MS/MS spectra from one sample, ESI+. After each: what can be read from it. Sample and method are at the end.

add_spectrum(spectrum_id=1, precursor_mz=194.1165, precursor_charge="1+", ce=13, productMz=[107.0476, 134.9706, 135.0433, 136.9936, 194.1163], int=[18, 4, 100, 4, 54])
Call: Ion formula C11H16NO2+; adduct and structure open. A better scan would help confirm this. Elutes at 235 s.
Assigned peaks: 107.0476 C7H7O+; 135.0433 C8H7O2+; 194.1163 C11H16NO2+ (precursor)

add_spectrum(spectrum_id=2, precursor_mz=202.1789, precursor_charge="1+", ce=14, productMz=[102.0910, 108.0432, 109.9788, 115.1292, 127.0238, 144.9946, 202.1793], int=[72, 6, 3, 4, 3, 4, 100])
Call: Tentative composition C11H24NO2+. Elutes at 241 s.
Structure candidates for C11H23NO2 [M+H]+, most likely first: 4-Hydroxy-1-(2-hydroxyethyl)-2,2,6,6-tetramethylpiperidine, CC1(C)CC(O)CC(C)(C)N1CCO: 12%; not listed: 88%
Assigned peaks: 102.0910 C5H12NO+; 202.1793 C11H24NO2+ (precursor)

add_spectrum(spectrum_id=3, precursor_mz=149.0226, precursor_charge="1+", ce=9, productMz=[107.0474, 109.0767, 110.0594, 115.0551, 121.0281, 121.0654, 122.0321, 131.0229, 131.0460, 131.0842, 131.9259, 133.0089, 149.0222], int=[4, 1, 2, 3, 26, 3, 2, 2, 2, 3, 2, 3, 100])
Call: Tentative composition C8H5O3+. Elutes at 252 s.
Assigned peaks: 121.0281 C7H5O2+; 149.0222 C8H5O3+ (precursor)

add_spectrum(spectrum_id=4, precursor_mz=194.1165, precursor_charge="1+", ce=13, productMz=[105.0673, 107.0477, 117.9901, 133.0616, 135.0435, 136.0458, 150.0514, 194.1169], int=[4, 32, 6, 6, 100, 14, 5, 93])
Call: Ion formula C11H16NO2+; adduct and structure open. A better scan would help confirm this. Elutes at 257 s.
Assigned peaks: 107.0477 C7H7O+; 135.0435 C8H7O2+; 194.1169 C11H16NO2+ (precursor)

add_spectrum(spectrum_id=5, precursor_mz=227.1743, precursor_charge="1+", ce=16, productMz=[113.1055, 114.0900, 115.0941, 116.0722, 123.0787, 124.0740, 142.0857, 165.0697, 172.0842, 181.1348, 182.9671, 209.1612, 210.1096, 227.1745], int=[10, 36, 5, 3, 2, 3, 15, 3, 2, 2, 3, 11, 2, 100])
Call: Tentative composition C12H23N2O2+. The call may need more than this one scan. Elutes at 262 s.
Assigned peaks: 114.0900 C6H12NO+; 123.0787 C8H11O+; 124.0740 C7H10NO+; 142.0857 C7H12NO2+; 227.1745 C12H23N2O2+ (precursor)

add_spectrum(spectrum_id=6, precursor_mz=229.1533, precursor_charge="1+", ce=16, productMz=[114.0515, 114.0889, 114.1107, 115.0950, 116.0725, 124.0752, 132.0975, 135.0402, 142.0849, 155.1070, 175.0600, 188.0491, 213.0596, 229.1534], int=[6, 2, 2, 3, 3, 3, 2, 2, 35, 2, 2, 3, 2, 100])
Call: Tentative composition C11H21N2O3+. The call may need more than this one scan. Elutes at 265 s.
Structure candidates for C11H20N2O3 [M+H]+, most likely first: Tmap, CC(C(=O)N1CCCC1C(=O)[O-])[N+](C)(C)C: 50%; not listed: 50%
Assigned peaks: 124.0752 C7H10NO+; 142.0849 C7H12NO2+; 229.1534 C11H21N2O3+ (precursor)

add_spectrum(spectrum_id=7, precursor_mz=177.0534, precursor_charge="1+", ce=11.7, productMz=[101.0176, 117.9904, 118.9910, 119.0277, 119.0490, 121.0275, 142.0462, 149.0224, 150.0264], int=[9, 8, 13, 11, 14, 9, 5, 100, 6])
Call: Tentative composition C10H9O3+. The call may need more than this one scan. Elutes at 270 s.
Structure candidates for C10H10O4 [M+H-H2O]+, most likely first: Monoethyl phthalate, CCOC(=O)c1ccccc1C(=O)O: 54%; not listed: 46%
Assigned peaks: 119.0490 C8H7O+; 121.0275 C7H5O2+; 149.0224 C8H5O3+

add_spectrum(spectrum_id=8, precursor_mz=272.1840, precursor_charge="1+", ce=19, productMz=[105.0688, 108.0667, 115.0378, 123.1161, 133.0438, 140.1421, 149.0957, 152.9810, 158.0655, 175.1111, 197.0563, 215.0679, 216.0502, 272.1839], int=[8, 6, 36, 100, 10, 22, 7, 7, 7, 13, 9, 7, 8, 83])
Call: Tentative composition C14H26NO4+. Elutes at 275 s.
Assigned peaks: 105.0688 C8H9+; 115.0378 C5H7O3+; 123.1161 C9H15+; 140.1421 C9H18N+; 149.0957 C10H13O+; 175.1111 C12H15O+; 272.1839 C14H26NO4+ (precursor)

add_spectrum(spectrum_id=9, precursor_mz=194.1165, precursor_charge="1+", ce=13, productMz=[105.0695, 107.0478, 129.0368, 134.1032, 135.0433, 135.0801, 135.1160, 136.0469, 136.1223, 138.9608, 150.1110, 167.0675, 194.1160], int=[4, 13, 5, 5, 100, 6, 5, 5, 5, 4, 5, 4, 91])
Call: Ion formula C11H16NO2+; adduct and structure open. A better scan would help confirm this. Elutes at 278 s.
Assigned peaks: 105.0695 C8H9+; 107.0478 C7H7O+; 135.0433 C8H7O2+; 135.0801 C9H11O+; 135.1160 C10H15+; 194.1160 C11H16NO2+ (precursor)

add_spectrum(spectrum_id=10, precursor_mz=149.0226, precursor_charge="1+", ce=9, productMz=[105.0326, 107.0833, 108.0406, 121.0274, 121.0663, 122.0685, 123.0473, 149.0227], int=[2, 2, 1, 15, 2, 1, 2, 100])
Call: Tentative composition C8H5O3+. The call may need more than this one scan. Elutes at 282 s.
Assigned peaks: 105.0326 C7H5O+; 121.0274 C7H5O2+; 149.0227 C8H5O3+ (precursor)

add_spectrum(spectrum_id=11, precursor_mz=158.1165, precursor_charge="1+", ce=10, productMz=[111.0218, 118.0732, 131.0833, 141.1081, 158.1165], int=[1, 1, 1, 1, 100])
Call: Ion formula C8H16NO2+; adduct and structure open. Elutes at 285 s.

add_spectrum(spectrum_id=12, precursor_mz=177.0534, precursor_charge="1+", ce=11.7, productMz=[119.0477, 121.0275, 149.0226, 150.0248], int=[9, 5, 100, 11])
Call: Tentative composition C10H9O3+. The call may need more than this one scan. Elutes at 289 s.
Structure candidates for C10H10O4 [M+H-H2O]+, most likely first: Monoethyl phthalate, CCOC(=O)c1ccccc1C(=O)O: 54%; not listed: 46%
Assigned peaks: 119.0477 C8H7O+; 121.0275 C7H5O2+; 149.0226 C8H5O3+

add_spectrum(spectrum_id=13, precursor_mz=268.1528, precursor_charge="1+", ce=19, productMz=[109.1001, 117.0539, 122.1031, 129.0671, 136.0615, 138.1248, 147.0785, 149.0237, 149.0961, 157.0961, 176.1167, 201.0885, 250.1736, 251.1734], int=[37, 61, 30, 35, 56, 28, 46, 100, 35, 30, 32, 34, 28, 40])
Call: Tentative composition C14H22NO4+. Some main peaks are unassigned, so the spectrum may be mixed. Elutes at 296 s.

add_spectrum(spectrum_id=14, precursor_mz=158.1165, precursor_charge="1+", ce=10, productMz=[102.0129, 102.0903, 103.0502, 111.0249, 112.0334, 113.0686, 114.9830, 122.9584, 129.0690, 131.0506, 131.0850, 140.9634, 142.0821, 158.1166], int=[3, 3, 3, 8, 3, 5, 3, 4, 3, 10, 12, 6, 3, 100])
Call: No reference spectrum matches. Formula: undetermined. Elutes at 297 s.

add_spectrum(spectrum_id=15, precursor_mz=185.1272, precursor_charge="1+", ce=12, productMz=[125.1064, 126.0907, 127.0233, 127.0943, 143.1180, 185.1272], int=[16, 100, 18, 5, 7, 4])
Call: Tentative composition C9H17N2O2+. A better scan would help confirm this. Elutes at 301 s.
Assigned peaks: 125.1064 C7H13N2+; 126.0907 C7H12NO+; 185.1272 C9H17N2O2+ (precursor)

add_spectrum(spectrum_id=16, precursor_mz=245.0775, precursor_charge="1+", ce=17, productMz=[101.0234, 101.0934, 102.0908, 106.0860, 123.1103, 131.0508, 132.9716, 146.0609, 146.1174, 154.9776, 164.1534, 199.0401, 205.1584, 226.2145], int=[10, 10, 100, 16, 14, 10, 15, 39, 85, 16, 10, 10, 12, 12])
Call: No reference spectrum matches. Formula: undetermined. By mass alone: 102.0908 C5H12NO+. Elutes at 303 s.

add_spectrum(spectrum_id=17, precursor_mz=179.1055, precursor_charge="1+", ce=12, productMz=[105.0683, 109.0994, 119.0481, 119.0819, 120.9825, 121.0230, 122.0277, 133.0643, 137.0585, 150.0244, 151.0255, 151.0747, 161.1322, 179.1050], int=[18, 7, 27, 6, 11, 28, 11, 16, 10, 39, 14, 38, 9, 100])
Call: Tentative composition C11H15O2+. The call may need more than this one scan. Elutes at 306 s.

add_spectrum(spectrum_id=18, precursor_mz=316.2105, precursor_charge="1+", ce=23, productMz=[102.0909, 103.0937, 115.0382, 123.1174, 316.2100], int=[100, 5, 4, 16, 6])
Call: [M+H]+ of C16H29NO5; best candidate, uncertain: COC(=O)CCC(=O)OCCN1C(C)(C)CC(O)CC1(C)C. A better scan would help confirm this. Elutes at 310 s.
Structure candidates for C16H29NO5 [M+H]+, most likely first: COC(=O)CCC(=O)OCCN1C(C)(C)CC(O)CC1(C)C: 56%; C=C(CC(=O)OC)OOCCN1C(C)(C)CC(O)CC1(C)C: 6%; COC(=O)CCC(=O)OCCN1C(C)(C)CCC(O)C1(C)C: 5%; not listed: 33%
Assigned peaks: 102.0909 C5H12NO+; 115.0382 C5H7O3+; 316.2100 C16H30NO5+ (precursor)

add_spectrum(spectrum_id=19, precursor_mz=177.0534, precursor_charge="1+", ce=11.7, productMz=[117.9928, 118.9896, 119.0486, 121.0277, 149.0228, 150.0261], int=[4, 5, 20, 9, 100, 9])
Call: Tentative composition C10H9O3+. The call may need more than this one scan. Elutes at 312 s.
Structure candidates for C10H10O4 [M+H-H2O]+, most likely first: Monoethyl phthalate, CCOC(=O)c1ccccc1C(=O)O: 47%; not listed: 53%
Assigned peaks: 119.0486 C8H7O+; 121.0277 C7H5O2+; 149.0228 C8H5O3+

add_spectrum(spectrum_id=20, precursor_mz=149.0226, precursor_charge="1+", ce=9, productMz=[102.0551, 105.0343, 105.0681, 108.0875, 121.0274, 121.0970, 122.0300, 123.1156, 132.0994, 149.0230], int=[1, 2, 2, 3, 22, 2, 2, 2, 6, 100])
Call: Ion formula C8H5O3+; adduct and structure open. A better scan would help confirm this. Elutes at 316 s.
Assigned peaks: 121.0274 C7H5O2+; 149.0230 C8H5O3+ (precursor)

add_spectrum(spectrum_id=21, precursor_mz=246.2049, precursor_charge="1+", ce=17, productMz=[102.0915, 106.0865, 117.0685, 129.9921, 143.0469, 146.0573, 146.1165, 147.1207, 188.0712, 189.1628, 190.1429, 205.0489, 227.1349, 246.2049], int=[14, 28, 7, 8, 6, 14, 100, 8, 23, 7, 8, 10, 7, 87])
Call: Tentative composition C13H28NO3+. Elutes at 318 s.
Assigned peaks: 102.0915 C5H12NO+; 106.0865 C4H12NO2+; 117.0685 C9H9+; 146.1165 C7H16NO2+; 190.1429 C9H20NO3+; 246.2049 C13H28NO3+ (precursor)

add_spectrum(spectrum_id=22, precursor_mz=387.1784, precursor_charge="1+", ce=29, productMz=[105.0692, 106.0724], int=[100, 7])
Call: Tentatively Cc1ccc(C2OC3COC(c4ccc(C)cc4)OC3C(C(O)CO)O2)cc1 or a related isomer (C22H26O6, [M+H]+). Elutes at 320 s.
Structure candidates for C22H26O6 [M+H]+, most likely first: Cc1ccc(C2OC3COC(c4ccc(C)cc4)OC3C(C(O)CO)O2)cc1: 48%; Cc1ccc(C2OCC(C3OC(c4ccc(C)cc4)OC3C(O)CO)O2)cc1: 5%; Cc1ccc(C2OCC(C(O)C(O)C3COC(c4ccc(C)cc4)O3)O2)cc1: 4%; not listed: 43%
Assigned peaks: 105.0692 C8H9+

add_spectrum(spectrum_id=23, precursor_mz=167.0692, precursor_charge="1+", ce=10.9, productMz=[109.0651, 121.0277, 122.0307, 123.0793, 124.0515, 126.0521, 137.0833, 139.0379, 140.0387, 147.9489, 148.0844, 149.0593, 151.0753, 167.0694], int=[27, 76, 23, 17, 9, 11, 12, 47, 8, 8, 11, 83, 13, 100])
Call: C9H11O3+; most likely C9H10O3 as [M+H]+. No structure assigned. Elutes at 320 s.
Structure candidates for C9H10O3 [M+H]+, most likely first: 4,4a,5,7-tetrahydro-3H-isochromene-1,6-dione, O=C1CC=C2C(=O)OCCC2C1: 8%; 2-ethoxy-6-methylcyclohexa-2,5-diene-1,4-dione, CCOC1=CC(=O)C=C(C)C1=O: 6%; not listed: 86%
Assigned peaks: 109.0651 C7H9O+; 121.0277 C7H5O2+; 123.0793 C8H11O+; 124.0515 C7H8O2+•; 139.0379 C7H7O3+; 149.0593 C9H9O2+; 167.0694 C9H11O3+ (precursor)

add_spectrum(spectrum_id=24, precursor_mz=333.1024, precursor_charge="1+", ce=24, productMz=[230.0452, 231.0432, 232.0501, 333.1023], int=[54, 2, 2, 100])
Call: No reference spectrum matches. Ranked ion formulas (unconfirmed): C17H15F2N2O3+ (score 0.13, explains 51%). Elutes at 325 s.

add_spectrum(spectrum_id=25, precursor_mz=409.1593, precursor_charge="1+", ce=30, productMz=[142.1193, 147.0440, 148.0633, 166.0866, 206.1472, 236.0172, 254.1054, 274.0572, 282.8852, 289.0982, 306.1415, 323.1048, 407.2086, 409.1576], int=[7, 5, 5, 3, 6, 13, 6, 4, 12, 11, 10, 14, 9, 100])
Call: Ion formula C22H26NaO6+; adduct and structure open. This ion alone may not settle the call. Elutes at 326 s.

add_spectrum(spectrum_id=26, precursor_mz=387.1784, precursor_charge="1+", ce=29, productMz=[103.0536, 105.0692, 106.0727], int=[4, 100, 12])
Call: Tentatively Cc1ccc(C2OC3COC(c4ccc(C)cc4)OC3C(C(O)CO)O2)cc1 or a related isomer (C22H26O6, [M+H]+). Elutes at 329 s.
Structure candidates for C22H26O6 [M+H]+, most likely first: Cc1ccc(C2OC3COC(c4ccc(C)cc4)OC3C(C(O)CO)O2)cc1: 48%; Cc1ccc(C2OCC(C3OC(c4ccc(C)cc4)OC3C(O)CO)O2)cc1: 5%; Cc1ccc(C2OCC(C(O)C(O)C3COC(c4ccc(C)cc4)O3)O2)cc1: 4%; not listed: 43%
Assigned peaks: 103.0536 C8H7+; 105.0692 C8H9+

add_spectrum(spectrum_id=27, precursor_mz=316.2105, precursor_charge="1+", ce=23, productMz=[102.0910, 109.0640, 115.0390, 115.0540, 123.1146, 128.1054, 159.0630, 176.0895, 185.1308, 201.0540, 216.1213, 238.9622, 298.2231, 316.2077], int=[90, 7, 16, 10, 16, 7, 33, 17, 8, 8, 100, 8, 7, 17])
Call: [M+H]+ of C16H29NO5; best candidate, uncertain: COC(=O)CCC(=O)OCCN1C(C)(C)CC(O)CC1(C)C. A better scan would help confirm this. Elutes at 330 s.
Structure candidates for C16H29NO5 [M+H]+, most likely first: COC(=O)CCC(=O)OCCN1C(C)(C)CC(O)CC1(C)C: 56%; C=C(CC(=O)OC)OOCCN1C(C)(C)CC(O)CC1(C)C: 6%; COC(=O)CCC(=O)OCCN1C(C)(C)CCC(O)C1(C)C: 5%; not listed: 33%
Assigned peaks: 102.0910 C5H12NO+; 109.0640 C7H9O+; 115.0390 C5H7O3+; 115.0540 C9H7+; 128.1054 C7H14NO+; 185.1308 C14H17+; 216.1213 C10H18NO4+; 316.2077 C16H30NO5+ (precursor)

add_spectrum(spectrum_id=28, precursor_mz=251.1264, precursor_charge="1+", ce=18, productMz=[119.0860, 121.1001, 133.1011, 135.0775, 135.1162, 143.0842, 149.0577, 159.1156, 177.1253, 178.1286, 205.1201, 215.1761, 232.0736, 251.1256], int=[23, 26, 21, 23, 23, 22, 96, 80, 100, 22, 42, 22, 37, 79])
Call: Ion formula C14H19O4+; adduct and structure open. A better scan would help confirm this. Elutes at 331 s.

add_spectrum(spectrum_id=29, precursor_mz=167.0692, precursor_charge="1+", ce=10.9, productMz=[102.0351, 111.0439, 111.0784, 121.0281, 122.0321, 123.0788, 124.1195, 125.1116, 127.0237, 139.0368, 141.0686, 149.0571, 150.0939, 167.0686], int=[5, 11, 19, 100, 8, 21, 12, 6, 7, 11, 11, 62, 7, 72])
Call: C9H11O3+; most likely C9H10O3 as [M+H]+. No structure assigned. A better scan would help confirm this. Elutes at 331 s.
Structure candidates for C9H10O3 [M+H]+, most likely first: 4,4a,5,7-tetrahydro-3H-isochromene-1,6-dione, O=C1CC=C2C(=O)OCCC2C1: 7%; 2-ethoxy-6-methylcyclohexa-2,5-diene-1,4-dione, CCOC1=CC(=O)C=C(C)C1=O: 5%; not listed: 88%
Assigned peaks: 111.0439 C6H7O2+; 121.0281 C7H5O2+; 123.0788 C8H11O+; 167.0686 C9H11O3+ (precursor)

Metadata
Organism: Homo sapiens
Mass spectrometer: Agilent 6550 QTOF
Sample: method: RPLC positive mode; material: follicular fluid; clinical group: unexplained infertility; fertility status: UI; sample source: Follicular fluid
Title: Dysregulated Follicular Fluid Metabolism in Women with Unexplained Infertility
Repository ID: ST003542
